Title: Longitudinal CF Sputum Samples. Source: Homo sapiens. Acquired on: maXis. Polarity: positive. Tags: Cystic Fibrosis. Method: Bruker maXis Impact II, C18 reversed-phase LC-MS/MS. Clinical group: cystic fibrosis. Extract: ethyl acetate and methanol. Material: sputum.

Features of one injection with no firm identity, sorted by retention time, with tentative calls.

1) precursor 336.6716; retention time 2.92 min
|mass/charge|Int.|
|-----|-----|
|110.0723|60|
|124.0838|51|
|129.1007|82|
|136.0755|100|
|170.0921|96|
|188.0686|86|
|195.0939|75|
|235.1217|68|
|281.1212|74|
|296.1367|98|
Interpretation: Low-mass fragments fit 136.0755 C8H10NO+. No confident formula. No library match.

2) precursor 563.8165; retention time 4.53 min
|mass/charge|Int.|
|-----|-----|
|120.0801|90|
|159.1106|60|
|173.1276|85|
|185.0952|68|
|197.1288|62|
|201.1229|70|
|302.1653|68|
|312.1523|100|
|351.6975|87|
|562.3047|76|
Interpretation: Low-mass fragments fit 120.0801 C8H10N+. No confident formula. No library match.

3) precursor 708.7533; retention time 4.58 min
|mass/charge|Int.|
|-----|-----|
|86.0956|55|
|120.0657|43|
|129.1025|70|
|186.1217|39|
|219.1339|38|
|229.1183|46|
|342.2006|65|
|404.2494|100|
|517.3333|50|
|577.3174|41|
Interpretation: Low-mass fragments fit 129.1025 C6H13N2O+, 120.0657 C4H10NO3+. No confident formula. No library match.

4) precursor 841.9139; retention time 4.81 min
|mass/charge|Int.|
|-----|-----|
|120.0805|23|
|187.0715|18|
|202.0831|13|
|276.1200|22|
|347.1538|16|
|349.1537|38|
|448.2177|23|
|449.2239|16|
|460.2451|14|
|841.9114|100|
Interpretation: Low-mass fragments fit 120.0805 C8H10N+. No confident formula. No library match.

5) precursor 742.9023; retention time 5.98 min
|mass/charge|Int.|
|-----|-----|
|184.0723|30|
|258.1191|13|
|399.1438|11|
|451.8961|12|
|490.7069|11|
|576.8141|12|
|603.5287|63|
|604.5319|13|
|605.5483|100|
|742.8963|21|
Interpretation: No confident formula. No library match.

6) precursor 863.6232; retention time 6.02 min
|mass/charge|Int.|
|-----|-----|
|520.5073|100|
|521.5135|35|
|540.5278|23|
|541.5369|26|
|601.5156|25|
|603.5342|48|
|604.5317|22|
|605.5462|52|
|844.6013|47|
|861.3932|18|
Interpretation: Ion formula probably C46H88NO13+. What was isolated is the M+1 isotope of that ion.

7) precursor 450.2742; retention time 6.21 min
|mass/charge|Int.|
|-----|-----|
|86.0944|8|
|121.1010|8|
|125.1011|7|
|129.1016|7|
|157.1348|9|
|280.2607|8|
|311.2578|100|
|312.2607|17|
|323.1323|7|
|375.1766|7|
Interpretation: Low-mass fragments fit 129.1016 C6H13N2O+, 121.1010 C9H13+. No confident formula. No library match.

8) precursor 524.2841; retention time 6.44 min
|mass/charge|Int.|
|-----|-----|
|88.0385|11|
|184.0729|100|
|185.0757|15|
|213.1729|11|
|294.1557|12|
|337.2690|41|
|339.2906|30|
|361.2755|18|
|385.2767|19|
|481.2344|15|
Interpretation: No confident formula. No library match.

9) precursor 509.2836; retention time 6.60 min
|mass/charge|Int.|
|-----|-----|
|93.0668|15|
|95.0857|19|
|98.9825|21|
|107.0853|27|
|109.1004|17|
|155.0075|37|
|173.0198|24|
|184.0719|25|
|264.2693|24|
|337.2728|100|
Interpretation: Low-mass fragments fit 107.0853 C8H11+, 95.0857 C7H11+. No confident formula. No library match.

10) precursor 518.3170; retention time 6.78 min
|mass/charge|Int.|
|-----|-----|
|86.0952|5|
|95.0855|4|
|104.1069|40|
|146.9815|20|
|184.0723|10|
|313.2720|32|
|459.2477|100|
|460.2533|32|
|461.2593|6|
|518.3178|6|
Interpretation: Ion formula probably C22H48NO12+. This spectrum alone may not be enough to confirm it.

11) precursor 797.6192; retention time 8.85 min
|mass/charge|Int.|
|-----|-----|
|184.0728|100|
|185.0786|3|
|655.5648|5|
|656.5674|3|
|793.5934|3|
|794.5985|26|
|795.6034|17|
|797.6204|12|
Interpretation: Ion formula probably C44H88NNaO7P+. What was isolated is the M+1 isotope of that ion. Estimated probability 0.54.

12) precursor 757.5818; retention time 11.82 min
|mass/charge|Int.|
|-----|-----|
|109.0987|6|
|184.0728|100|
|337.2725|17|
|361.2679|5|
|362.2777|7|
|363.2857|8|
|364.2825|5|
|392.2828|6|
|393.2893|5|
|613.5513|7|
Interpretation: Tentatively the lipid SM 37:3;O3 (C42H81N2O7P, [M+H]+). Estimated probability 0.60.
Peaks:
337.2725: C21H37O3+
393.2893: C26H37N2O+

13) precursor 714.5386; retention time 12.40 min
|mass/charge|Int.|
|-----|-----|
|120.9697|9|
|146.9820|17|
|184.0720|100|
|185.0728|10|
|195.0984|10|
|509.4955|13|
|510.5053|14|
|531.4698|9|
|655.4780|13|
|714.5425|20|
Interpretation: Ion formula probably C38H78NNaO7P+. This scan alone may not settle the call. Estimated probability 0.67.
Peaks:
146.9820: C2H5NaO4P+
195.0984: C9H16NaO3+
509.4955: C36H63N+•
714.5425: precursor

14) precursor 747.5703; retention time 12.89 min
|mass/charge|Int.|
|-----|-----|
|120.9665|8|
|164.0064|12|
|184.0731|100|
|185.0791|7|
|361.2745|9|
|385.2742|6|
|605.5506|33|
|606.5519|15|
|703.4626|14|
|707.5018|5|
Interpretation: Ion formula probably C41H81NO8P+. Likely class: Glycerophospholipids. What was isolated is the M+1 isotope of that ion. Estimated probability 0.90.

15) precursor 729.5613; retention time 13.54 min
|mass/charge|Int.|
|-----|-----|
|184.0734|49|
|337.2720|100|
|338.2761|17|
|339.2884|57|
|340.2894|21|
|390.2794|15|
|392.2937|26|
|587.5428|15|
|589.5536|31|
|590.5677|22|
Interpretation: Tentatively the lipid PE O-36:3 (C41H78NO7P, [M+H]+). What was isolated is the M+1 isotope of that ion. Estimated probability 0.53.
